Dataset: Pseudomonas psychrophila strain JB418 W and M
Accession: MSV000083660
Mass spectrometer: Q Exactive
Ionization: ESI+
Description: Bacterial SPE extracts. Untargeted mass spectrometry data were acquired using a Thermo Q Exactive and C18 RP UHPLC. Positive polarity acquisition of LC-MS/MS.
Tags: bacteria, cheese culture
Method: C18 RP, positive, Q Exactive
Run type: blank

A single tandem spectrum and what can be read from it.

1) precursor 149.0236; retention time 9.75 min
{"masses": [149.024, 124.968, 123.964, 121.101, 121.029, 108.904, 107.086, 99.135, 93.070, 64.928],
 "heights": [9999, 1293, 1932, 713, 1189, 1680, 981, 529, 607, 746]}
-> Likely inorganic or metal-containing ion.
